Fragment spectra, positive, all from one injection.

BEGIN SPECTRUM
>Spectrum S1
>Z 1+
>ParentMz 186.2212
41.0395;13%
57.0701;36% = C4H9+
72.0798;3% = C4H10N+
74.0976;19%
84.9603;4%
128.1434;3% = C8H18N+ (loss of C4H10)
130.1583;55% = C8H20N+ (loss of C4H8)
144.9385;3%
158.8848;2%
186.2207;100% = precursor
END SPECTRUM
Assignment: Best ion formula, uncertain: C12H28N+. The call may need more than this one scan. Confidence 0.84.

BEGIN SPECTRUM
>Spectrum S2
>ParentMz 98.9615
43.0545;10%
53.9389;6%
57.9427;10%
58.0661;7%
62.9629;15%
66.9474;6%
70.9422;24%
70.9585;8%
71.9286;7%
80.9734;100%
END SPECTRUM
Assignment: Likely inorganic or metal-containing ion. Confidence 0.80.

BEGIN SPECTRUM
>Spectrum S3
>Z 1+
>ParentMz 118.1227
44.0499;43% = C2H6N+ (loss of C4H10O)
45.0341;19% = C2H5O+ (loss of C4H11N)
46.0655;4%
58.0655;74% = C3H8N+ (loss of C3H8O)
59.0732;100%
72.0810;28% = C4H10N+ (loss of C2H6O)
72.9365;4%
74.0962;10% = C4H12N+ (loss of C2H4O)
100.1119;24% = C6H14N+ (loss of H2O)
118.1222;11% = precursor
END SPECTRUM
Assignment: Likely N,N-Diethylethanolamine, CCN(CC)CCO (C6H15NO, [M+H]+). Class: Organonitrogen compounds. Confidence 0.80.
Ranked candidates for C6H15NO [M+H]+: N,N-Diethylethanolamine, CCN(CC)CCO, p=0.80; something else, p=0.20

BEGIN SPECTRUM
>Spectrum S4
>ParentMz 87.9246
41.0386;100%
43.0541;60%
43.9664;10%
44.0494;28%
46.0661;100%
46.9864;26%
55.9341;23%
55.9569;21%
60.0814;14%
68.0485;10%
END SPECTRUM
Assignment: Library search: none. No confident formula.

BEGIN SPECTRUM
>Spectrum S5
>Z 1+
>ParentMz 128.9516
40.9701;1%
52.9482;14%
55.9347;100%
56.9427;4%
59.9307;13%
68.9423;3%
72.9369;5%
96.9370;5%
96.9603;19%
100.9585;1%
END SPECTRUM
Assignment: Likely inorganic or metal-containing ion. Confidence 0.80.

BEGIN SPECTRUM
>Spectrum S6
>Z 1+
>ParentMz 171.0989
43.0549;7% = C3H7+
55.0547;100% = C4H7+
67.0530;6%
79.0537;19% = C6H7+ (loss of CH9NaO3)
81.0676;6%
83.0499;5%
83.0854;11% = C6H11+ (loss of CH5NaO3)
94.9747;7%
96.9369;8%
142.0814;5%
END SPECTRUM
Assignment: Best ion formula, uncertain: C7H16NaO3+. Confidence 0.66.
Ranked candidates for C7H16O3 [M+Na]+: Triethyl orthoformate, CCOC(OCC)OCC, p=0.30; something else, p=0.70

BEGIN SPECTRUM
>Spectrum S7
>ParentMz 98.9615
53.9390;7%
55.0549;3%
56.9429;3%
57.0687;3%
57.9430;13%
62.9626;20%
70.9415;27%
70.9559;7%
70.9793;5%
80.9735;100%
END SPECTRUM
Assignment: Likely inorganic or metal-containing ion. Confidence 0.80.

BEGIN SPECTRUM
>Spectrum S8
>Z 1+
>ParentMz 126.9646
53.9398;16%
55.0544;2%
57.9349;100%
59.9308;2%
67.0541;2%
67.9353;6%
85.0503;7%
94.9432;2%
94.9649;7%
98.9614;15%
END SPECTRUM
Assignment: Likely inorganic or metal-containing ion. Confidence 0.80.

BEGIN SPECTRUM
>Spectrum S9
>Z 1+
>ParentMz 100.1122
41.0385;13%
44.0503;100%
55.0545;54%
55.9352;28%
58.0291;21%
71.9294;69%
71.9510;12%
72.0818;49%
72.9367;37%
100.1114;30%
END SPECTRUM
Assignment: C6H14N+; most likely C6H13N as [M+H]+. No structure assigned.

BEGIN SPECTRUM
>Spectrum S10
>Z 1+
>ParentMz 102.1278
41.0399;20%
46.0652;44% = C2H8N+ (loss of C4H8)
56.9359;22%
58.0288;14%
58.0654;100% = C3H8N+ (loss of C3H8)
72.9371;17%
73.9377;23%
74.0599;17%
74.0965;67% = C4H12N+ (loss of C2H4)
102.1277;34% = precursor
END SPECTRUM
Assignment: Tentatively Triethylamine, CCN(CC)CC (C6H15N, [M+H]+). Class: Organonitrogen compounds. Confidence 0.59.
Ranked candidates for C6H15N [M+H]+: Triethylamine, CCN(CC)CC, p=0.59; something else, p=0.41

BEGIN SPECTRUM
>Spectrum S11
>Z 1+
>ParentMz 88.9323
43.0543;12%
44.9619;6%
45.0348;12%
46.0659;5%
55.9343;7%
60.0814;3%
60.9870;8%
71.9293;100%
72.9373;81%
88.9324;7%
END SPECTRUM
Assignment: Likely inorganic or metal-containing ion. Confidence 0.80.

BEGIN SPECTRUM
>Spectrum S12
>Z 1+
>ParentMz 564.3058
86.0959;14% = C5H12N+
104.1069;100% = C5H14NO+
105.1099;5%
146.9793;6%
176.9894;1%
327.1945;1%
381.2292;2%
505.2314;66% = C25H39NaO7P+ (loss of C3H9N)
506.2408;5%
564.3061;44% = precursor
END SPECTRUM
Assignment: Tentatively the lipid LPC 20:5 (C28H48NO7P, [M+Na]+). Confidence 0.50.

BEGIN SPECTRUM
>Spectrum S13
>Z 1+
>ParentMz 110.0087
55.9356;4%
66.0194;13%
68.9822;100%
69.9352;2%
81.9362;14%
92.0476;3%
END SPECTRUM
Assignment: Likely inorganic or metal-containing ion. Confidence 0.80.

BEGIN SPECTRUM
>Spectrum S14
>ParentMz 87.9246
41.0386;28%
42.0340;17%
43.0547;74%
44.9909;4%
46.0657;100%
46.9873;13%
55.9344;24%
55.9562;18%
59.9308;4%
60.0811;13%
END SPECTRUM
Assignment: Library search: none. No confident formula.

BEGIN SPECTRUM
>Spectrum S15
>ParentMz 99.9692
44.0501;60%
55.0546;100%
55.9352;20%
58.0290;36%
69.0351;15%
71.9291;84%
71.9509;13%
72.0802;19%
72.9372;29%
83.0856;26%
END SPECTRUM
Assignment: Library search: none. No confident formula.

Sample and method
Organism or sample type: Homo sapiens
Instrument: 6545 Q-TOF LC/MS
Data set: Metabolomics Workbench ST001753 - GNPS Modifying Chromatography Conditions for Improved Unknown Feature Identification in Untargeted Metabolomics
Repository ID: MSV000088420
